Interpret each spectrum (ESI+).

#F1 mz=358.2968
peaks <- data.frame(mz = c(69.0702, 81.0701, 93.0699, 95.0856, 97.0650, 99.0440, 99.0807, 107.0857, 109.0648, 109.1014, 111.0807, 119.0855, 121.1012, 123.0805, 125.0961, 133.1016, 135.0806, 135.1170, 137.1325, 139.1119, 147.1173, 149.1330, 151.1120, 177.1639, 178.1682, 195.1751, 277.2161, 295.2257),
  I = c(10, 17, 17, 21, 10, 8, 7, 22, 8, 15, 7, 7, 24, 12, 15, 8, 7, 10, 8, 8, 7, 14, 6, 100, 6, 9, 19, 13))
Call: Ion C20H40NO4+, likely [M+NH4]+ of C20H36O4; structure open. RT = 269 s.
Assigned peaks: 69.0702 C5H9+; 81.0701 C6H9+; 93.0699 C7H9+; 95.0856 C7H11+; 97.0650 C6H9O+; 99.0440 C5H7O2+; 99.0807 C6H11O+; 107.0857 C8H11+; 109.0648 C7H9O+; 109.1014 C8H13+; 111.0807 C7H11O+; 119.0855 C9H11+; 135.0806 C9H11O+; 135.1170 C10H15+; 137.1325 C10H17+; 139.1119 C9H15O+; 147.1173 C11H15+; 149.1330 C11H17+; 151.1120 C10H15O+; 177.1639 C13H21+ loss of C7H19NO4; 195.1751 C13H23O+ loss of C7H17NO3; 277.2161 C18H29O2+ loss of C2H11NO2; 295.2257 C18H31O3+ loss of C2H9NO

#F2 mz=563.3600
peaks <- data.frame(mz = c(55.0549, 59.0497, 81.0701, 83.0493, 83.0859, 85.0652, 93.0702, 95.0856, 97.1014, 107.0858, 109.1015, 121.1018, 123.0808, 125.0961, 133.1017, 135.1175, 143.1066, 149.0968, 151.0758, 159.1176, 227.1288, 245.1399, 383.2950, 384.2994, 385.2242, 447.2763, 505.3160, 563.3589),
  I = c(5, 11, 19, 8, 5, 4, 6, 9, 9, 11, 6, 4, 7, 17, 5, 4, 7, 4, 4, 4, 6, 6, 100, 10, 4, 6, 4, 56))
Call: Losses from the precursor: C6H12O6 to 383.2950. Low-mass fragments fit 109.1015 C8H13+, 107.0858 C8H11+, 97.1014 C7H13+, 95.0856 C7H11+, 93.0702 C7H9+, 83.0859 C6H11+, 81.0701 C6H9+, 59.0497 C3H7O+, 55.0549 C4H7+. Tentative formulas, best first: C32H51O8+ (95% of fragment height). RT = 269 s

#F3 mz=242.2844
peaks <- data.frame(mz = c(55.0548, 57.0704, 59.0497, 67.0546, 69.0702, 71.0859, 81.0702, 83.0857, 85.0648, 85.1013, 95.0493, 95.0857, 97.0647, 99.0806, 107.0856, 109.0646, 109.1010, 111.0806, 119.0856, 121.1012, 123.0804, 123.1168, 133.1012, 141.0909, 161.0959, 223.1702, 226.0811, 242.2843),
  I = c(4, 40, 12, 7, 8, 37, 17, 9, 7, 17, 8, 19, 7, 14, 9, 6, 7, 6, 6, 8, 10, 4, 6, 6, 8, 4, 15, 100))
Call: Composition C16H36N+; not identified further. RT = 271 s

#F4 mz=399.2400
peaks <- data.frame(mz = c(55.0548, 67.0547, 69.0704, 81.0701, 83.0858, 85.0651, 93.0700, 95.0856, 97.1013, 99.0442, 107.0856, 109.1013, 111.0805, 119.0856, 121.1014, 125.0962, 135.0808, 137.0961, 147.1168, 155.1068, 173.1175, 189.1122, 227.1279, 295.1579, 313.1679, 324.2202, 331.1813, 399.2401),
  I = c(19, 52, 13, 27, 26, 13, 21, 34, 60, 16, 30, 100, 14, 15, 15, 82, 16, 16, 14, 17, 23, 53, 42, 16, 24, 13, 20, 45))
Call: Ion formula probably C21H35O7+. This scan alone may not settle the call. RT = 271 s.
Assigned peaks: 55.0548 C4H7+; 67.0547 C5H7+; 69.0704 C5H9+; 81.0701 C6H9+; 83.0858 C6H11+; 85.0651 C5H9O+; 93.0700 C7H9+; 95.0856 C7H11+; 97.1013 C7H13+; 99.0442 C5H7O2+; 107.0856 C8H11+; 109.1013 C8H13+; 111.0805 C7H11O+; 119.0856 C9H11+; 135.0808 C9H11O+; 137.0961 C9H13O+; 147.1168 C11H15+; 155.1068 C9H15O2+; 173.1175 C9H17O3+; 189.1122 C9H17O4+; 227.1279 C12H19O4+ loss of C9H16O3; 399.2401 precursor

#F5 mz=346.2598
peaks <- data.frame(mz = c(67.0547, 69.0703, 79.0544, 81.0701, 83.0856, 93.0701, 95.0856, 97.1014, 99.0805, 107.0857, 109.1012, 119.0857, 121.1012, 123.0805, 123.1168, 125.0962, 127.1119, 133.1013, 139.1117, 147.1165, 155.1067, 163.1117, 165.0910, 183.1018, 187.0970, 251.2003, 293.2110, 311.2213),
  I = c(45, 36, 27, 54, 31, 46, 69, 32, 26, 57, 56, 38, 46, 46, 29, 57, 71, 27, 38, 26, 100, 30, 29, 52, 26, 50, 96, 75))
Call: Ion C18H36NO5+, likely [M+NH4]+ of C18H32O5; structure open. RT = 272 s.
Assigned peaks: 67.0547 C5H7+; 69.0703 C5H9+; 79.0544 C6H7+; 81.0701 C6H9+; 83.0856 C6H11+; 93.0701 C7H9+; 95.0856 C7H11+; 97.1014 C7H13+; 99.0805 C6H11O+; 107.0857 C8H11+; 109.1012 C8H13+; 119.0857 C9H11+; 123.1168 C9H15+; 127.1119 C8H15O+; 139.1117 C9H15O+; 147.1165 C11H15+ loss of C7H21NO5; 155.1067 C9H15O2+ loss of C9H21NO3; 163.1117 C11H15O+ loss of C7H21NO4; 165.0910 C10H13O2+ loss of C8H23NO3; 183.1018 C10H15O3+ loss of C8H21NO2; 187.0970 C9H15O4+ loss of C9H21NO; 251.2003 C16H27O2+ loss of C2H9NO3; 293.2110 C18H29O3+ loss of 2 H2O + NH3; 311.2213 C18H31O4+ loss of H2O + NH3

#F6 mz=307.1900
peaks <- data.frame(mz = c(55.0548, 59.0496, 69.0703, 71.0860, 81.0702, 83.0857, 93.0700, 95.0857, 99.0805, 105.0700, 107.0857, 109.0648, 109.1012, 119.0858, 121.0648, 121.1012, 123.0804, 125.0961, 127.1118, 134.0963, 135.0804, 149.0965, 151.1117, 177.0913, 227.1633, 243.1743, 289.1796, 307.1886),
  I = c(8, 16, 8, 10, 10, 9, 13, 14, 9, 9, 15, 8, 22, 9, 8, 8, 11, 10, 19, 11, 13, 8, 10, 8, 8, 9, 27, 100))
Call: Composition C18H27O4+; not identified further. This scan alone may not settle the call. RT = 275 s.
Assigned peaks: 55.0548 C4H7+; 59.0496 C3H7O+; 69.0703 C5H9+; 71.0860 C5H11+; 81.0702 C6H9+; 83.0857 C6H11+; 93.0700 C7H9+; 95.0857 C7H11+; 99.0805 C6H11O+; 105.0700 C8H9+; 107.0857 C8H11+; 109.0648 C7H9O+ loss of C11H18O3; 109.1012 C8H13+ loss of C10H14O4; 119.0858 C9H11+ loss of C9H16O4; 121.0648 C8H9O+ loss of C10H18O3; 127.1118 C8H15O+ loss of C10H12O3; 135.0804 C9H11O+ loss of C9H16O3; 149.0965 C10H13O+ loss of C8H14O3; 151.1117 C10H15O+ loss of C8H12O3; 177.0913 C11H13O2+ loss of C7H14O2; 227.1633 C13H23O3+ loss of C5H4O; 243.1743 C17H23O+ loss of CH2O2 + H2O; 289.1796 C18H25O3+ loss of H2O; 307.1886 precursor

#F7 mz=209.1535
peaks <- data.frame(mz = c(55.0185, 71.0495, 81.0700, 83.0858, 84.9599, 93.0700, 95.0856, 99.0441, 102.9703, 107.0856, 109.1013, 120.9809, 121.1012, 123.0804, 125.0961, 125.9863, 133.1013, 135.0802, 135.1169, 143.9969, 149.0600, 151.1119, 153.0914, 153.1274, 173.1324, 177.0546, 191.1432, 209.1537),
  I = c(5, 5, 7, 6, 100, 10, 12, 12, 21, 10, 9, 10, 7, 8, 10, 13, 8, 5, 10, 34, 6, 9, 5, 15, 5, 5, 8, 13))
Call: Composition C13H21O2+; not identified further. This scan alone may not settle the call. Much of the strong signal is not assigned to this ion. RT = 278 s

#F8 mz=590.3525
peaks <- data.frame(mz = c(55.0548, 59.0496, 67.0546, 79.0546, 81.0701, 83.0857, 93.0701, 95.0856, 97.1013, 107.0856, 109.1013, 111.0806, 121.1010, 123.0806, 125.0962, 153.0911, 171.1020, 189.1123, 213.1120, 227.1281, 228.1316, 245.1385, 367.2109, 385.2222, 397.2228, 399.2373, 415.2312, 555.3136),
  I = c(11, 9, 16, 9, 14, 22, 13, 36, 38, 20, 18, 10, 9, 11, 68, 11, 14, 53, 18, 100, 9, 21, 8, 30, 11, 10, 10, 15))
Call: Losses from the precursor: H2O + NH3 to 555.3136. Low-mass fragments fit 109.1013 C8H13+, 107.0856 C8H11+, 97.1013 C7H13+, 95.0856 C7H11+, 93.0701 C7H9+, 83.0857 C6H11+, 81.0701 C6H9+, 79.0546 C6H7+, 67.0546 C5H7+, 59.0496 C3H7O+, 55.0548 C4H7+. Tentative formulas, best first: C29H52NO11+ (100% of fragment height). RT = 296 s

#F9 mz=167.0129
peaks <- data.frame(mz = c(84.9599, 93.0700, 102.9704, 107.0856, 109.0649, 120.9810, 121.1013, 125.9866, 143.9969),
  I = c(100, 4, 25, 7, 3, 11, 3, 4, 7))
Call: Likely inorganic or metal-containing ion. RT = 299 s

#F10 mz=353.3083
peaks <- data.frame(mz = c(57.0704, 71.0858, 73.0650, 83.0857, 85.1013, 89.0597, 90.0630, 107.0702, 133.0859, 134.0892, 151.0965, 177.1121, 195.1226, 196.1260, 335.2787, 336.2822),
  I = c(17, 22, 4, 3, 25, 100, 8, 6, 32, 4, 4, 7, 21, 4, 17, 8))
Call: Ion formula probably C18H42NO5+. The selected precursor is its M+1 isotope peak. RT = 311 s

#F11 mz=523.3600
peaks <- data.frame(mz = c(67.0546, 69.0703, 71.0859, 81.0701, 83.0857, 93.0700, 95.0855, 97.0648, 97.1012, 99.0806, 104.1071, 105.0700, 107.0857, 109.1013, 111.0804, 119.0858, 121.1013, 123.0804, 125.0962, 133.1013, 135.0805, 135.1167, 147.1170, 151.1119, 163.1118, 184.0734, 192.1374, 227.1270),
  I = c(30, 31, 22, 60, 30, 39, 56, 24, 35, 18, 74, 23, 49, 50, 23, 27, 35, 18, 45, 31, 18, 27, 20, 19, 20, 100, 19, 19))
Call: Ion formula probably C26H53NO7P+. The selected precursor is its M+1 isotope peak. RT = 314 s

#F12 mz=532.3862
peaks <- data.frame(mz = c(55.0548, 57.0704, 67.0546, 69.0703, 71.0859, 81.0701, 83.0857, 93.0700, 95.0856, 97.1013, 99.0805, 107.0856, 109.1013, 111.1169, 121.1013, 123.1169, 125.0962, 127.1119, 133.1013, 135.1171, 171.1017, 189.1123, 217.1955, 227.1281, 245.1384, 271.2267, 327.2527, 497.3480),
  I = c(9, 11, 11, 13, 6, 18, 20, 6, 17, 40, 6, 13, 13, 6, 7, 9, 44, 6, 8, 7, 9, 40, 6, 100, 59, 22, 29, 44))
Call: Ion formula probably C28H54NO8+. RT = 321 s.
Assigned peaks: 55.0548 C4H7+; 57.0704 C4H9+; 67.0546 C5H7+; 69.0703 C5H9+; 71.0859 C5H11+; 81.0701 C6H9+; 83.0857 C6H11+; 93.0700 C7H9+; 95.0856 C7H11+; 97.1013 C7H13+; 99.0805 C6H11O+; 107.0856 C8H11+; 109.1013 C8H13+; 111.1169 C8H15+; 123.1169 C9H15+; 127.1119 C8H15O+; 135.1171 C10H15+; 171.1017 C9H15O3+; 189.1123 C9H17O4+; 217.1955 C16H25+; 227.1281 C12H19O4+; 245.1384 C12H21O5+; 271.2267 C16H31O3+; 327.2527 C19H35O4+; 497.3480 C28H49O7+ loss of H2O + NH3

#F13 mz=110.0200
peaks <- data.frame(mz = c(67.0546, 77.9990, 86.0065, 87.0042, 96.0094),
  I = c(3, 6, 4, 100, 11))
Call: Likely magnesium adduct ion: MgC2H4N3O+. This scan alone may not settle the call. RT = 327 s

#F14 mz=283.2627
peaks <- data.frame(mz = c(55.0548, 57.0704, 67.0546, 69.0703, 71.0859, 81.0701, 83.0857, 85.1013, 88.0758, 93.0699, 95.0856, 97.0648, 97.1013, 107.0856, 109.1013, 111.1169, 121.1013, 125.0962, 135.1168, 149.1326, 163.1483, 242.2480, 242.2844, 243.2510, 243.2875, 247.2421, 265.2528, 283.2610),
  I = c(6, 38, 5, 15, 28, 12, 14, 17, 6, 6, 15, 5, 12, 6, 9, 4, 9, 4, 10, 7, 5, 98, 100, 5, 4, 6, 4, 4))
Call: Ion formula probably C18H35O2+. Much of the strong signal is not assigned to this ion. RT = 333 s

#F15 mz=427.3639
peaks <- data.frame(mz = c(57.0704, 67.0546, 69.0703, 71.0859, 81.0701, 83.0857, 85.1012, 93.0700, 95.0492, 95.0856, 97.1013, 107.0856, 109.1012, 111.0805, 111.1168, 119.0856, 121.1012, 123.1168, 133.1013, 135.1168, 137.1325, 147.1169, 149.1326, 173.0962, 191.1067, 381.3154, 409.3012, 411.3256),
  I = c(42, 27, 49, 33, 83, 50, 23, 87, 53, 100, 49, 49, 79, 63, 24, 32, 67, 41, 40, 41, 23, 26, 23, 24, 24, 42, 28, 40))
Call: Low-mass fragments fit 149.1326 C11H17+, 147.1169 C11H15+, 137.1325 C10H17+, 135.1168 C10H15+, 123.1168 C9H15+, 119.0856 C9H11+, 111.1168 C8H15+, 109.1012 C8H13+, 107.0856 C8H11+, 97.1013 C7H13+, 95.0856 C7H11+, 93.0700 C7H9+, 85.1012 C6H13+, 83.0857 C6H11+, 81.0701 C6H9+, 71.0859 C5H11+, 69.0703 C5H9+, 67.0546 C5H7+, 57.0704 C4H9+. Tentative formulas, best first: C23H47N4O3+ (87% of fragment height). RT = 348 s

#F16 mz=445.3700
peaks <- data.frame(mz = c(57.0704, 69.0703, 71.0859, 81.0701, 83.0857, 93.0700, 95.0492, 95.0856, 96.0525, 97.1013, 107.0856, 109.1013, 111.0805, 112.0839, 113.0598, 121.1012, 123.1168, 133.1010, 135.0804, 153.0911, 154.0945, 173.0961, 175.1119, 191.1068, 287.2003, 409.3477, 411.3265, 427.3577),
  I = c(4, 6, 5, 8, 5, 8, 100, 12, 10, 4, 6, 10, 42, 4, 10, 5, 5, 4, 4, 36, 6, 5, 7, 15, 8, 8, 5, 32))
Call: Ion C29H49O3+, likely [M+H]+ of C29H48O3; structure open. RT = 349 s.
Assigned peaks: 57.0704 C4H9+; 69.0703 C5H9+; 71.0859 C5H11+; 81.0701 C6H9+; 83.0857 C6H11+; 93.0700 C7H9+; 95.0492 C6H7O+; 95.0856 C7H11+; 97.1013 C7H13+; 107.0856 C8H11+; 109.1013 C8H13+; 111.0805 C7H11O+; 113.0598 C6H9O2+; 123.1168 C9H15+; 153.0911 C9H13O2+; 173.0961 C12H13O+; 175.1119 C12H15O+; 191.1068 C12H15O2+; 287.2003 C19H27O2+ loss of C10H22O; 409.3477 C29H45O+ loss of 2 H2O; 411.3265 C28H43O2+ loss of CH6O; 427.3577 C29H47O2+ loss of H2O

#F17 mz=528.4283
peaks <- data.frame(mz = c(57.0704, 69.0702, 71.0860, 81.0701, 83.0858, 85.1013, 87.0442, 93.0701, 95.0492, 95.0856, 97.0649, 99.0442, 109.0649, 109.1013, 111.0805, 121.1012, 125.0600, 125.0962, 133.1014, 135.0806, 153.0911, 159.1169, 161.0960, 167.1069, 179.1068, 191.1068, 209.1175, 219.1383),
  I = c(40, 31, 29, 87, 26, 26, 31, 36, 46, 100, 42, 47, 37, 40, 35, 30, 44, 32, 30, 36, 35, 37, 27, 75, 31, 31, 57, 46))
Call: Ion formula probably C30H58NO6+. RT = 352 s.
Assigned peaks: 57.0704 C4H9+; 69.0702 C5H9+; 71.0860 C5H11+; 81.0701 C6H9+; 83.0858 C6H11+; 85.1013 C6H13+; 87.0442 C4H7O2+; 93.0701 C7H9+; 95.0492 C6H7O+; 95.0856 C7H11+; 97.0649 C6H9O+; 99.0442 C5H7O2+; 109.0649 C7H9O+; 109.1013 C8H13+; 111.0805 C7H11O+; 125.0600 C7H9O2+; 135.0806 C9H11O+; 153.0911 C9H13O2+; 159.1169 C12H15+; 161.0960 C11H13O+; 167.1069 C10H15O2+; 179.1068 C11H15O2+; 191.1068 C12H15O2+; 209.1175 C12H17O3+; 219.1383 C14H19O2+

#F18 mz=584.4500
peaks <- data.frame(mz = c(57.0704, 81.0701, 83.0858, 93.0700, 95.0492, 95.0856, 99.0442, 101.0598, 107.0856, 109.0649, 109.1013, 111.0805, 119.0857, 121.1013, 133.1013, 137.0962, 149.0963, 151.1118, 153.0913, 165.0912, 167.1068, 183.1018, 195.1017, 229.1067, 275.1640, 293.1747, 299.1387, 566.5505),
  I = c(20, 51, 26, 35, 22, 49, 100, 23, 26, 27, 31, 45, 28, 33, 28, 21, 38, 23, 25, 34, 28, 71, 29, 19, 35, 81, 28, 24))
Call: Ion formula probably C33H62NO7+. RT = 358 s.
Assigned peaks: 57.0704 C4H9+; 81.0701 C6H9+; 83.0858 C6H11+; 93.0700 C7H9+; 95.0492 C6H7O+; 95.0856 C7H11+; 99.0442 C5H7O2+; 101.0598 C5H9O2+; 107.0856 C8H11+; 109.0649 C7H9O+; 109.1013 C8H13+; 111.0805 C7H11O+; 119.0857 C9H11+; 137.0962 C9H13O+; 149.0963 C10H13O+; 151.1118 C10H15O+; 153.0913 C9H13O2+; 165.0912 C10H13O2+; 167.1068 C10H15O2+; 183.1018 C10H15O3+; 195.1017 C11H15O3+; 229.1067 C11H17O5+; 275.1640 C17H23O3+; 293.1747 C17H25O4+

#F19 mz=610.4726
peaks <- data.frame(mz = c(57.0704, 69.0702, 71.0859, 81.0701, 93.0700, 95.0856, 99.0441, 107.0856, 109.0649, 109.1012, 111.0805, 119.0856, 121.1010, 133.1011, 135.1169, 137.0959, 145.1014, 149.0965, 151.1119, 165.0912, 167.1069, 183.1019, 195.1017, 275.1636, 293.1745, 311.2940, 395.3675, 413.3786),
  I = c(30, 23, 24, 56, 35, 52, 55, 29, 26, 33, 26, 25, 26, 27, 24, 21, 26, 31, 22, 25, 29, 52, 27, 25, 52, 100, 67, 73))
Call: Low-mass fragments fit 149.0965 C10H13O+, 145.1014 C11H13+, 135.1169 C10H15+, 119.0856 C9H11+, 109.1012 C8H13+, 107.0856 C8H11+, 95.0856 C7H11+, 93.0700 C7H9+, 81.0701 C6H9+, 71.0859 C5H11+, 69.0702 C5H9+, 57.0704 C4H9+. RT = 360 s

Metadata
Source: Homo sapiens
Instrument: Q Exactive
Preparation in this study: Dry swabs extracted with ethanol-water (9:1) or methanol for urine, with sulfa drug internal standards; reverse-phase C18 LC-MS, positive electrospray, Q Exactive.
Material: anal region
Extract: ethanol-water (9:1)
Method: C18 positive ESI, Q Exactive
Clinical group: healthy
Dataset: Amerindians UrbanizationGradient
MassIVE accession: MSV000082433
